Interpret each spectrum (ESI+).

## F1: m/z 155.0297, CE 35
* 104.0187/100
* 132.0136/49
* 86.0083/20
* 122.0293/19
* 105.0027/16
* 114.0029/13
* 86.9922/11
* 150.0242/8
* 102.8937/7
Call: Likely magnesium adduct ion: MgC4H7N2O3+. Elutes at 13.0 min.

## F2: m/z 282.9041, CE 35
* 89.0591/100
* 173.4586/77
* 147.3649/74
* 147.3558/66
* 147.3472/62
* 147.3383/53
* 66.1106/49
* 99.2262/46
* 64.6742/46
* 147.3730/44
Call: Likely inorganic or metal-containing ion. A better scan would help confirm this. The spectrum may be mixed. Elutes at 13.5 min.

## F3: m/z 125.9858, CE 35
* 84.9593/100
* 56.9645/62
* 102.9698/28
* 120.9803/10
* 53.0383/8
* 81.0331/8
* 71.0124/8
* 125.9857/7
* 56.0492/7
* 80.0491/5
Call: Likely calcium adduct ion: CaC3H4NO2+. The spectrum may be mixed. Elutes at 14.7 min.

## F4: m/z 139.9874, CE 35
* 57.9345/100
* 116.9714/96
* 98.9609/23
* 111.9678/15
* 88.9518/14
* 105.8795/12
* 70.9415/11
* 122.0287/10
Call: Likely inorganic or metal-containing ion. Elutes at 14.7 min.

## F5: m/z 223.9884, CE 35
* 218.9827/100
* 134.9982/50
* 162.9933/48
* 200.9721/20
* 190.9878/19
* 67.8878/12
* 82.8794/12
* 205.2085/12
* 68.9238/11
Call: Likely inorganic or metal-containing ion. A better scan would help confirm this. Elutes at 12.9 min.

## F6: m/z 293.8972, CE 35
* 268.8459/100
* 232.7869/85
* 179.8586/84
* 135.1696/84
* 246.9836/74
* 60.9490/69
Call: Likely inorganic or metal-containing ion. Elutes at 14.3 min.

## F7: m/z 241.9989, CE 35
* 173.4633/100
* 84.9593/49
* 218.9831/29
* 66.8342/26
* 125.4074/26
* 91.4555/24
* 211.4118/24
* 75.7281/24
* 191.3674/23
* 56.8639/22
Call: Likely inorganic or metal-containing ion. A better scan would help confirm this. Elutes at 12.9 min.

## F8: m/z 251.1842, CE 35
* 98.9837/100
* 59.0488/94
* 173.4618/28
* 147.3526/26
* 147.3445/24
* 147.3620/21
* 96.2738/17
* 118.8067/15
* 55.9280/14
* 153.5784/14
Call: Composition C12H27O5+; not identified further. A better scan would help confirm this. Some main peaks are unassigned, so the spectrum may be mixed. The spectrum may be mixed. Elutes at 14.1 min.

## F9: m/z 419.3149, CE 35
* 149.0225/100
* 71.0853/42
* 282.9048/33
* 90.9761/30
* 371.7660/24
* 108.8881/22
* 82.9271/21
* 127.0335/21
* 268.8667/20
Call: Composition C26H43O4+; not identified further. A better scan would help confirm this. Some main peaks are unassigned, so the spectrum may be mixed. The spectrum may be mixed. Elutes at 14.6 min.

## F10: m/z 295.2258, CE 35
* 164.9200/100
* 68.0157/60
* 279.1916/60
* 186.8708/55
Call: Ion formula probably C18H31O3+. Some main peaks are unassigned, so the spectrum may be mixed. Elutes at 13.6 min.

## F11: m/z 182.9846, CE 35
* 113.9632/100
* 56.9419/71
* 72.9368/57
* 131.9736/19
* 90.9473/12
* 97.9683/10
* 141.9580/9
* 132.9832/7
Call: Likely inorganic or metal-containing ion. The spectrum may be mixed. Elutes at 13.3 min.

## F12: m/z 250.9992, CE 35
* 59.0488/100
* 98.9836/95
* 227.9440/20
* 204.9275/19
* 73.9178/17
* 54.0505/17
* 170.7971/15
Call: Ion formula probably C6H14Cl2O4P+. A better scan would help confirm this. The spectrum may be mixed. Elutes at 13.1 min.
Candidates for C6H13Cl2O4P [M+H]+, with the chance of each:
- Bis-(1-chloro-2-propyl) phosphate, CC(CCl)OP(=O)(O)OC(C)CCl 33%
- other 67%
Fragment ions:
- 59.0488: C3H7O+

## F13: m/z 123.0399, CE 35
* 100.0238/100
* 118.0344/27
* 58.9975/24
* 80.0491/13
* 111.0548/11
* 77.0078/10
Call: Likely magnesium adduct ion: MgC4H7N2O+. A better scan would help confirm this. Elutes at 12.9 min.

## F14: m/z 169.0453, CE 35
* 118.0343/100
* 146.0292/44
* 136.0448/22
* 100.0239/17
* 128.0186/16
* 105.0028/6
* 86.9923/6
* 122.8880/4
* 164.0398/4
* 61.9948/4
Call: Likely magnesium adduct ion: MgC5H9N2O3+. Elutes at 12.9 min.

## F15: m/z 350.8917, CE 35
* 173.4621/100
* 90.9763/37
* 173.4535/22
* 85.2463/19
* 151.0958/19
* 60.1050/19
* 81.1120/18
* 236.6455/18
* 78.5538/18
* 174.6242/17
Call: Likely inorganic or metal-containing ion. A better scan would help confirm this. Elutes at 13.5 min.

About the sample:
Source: Homo sapiens
Acquired on: Obitrap ID-X Tribrid
Study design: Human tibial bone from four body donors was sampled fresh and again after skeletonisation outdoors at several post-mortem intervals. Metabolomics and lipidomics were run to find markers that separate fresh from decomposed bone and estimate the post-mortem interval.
Decomposition stage: Skeletonised
Method: HILIC, positive ESI, metabolomics
Time: 834 days post-mortem
Clinical group: deceased body donor
Material: tibial bone
Data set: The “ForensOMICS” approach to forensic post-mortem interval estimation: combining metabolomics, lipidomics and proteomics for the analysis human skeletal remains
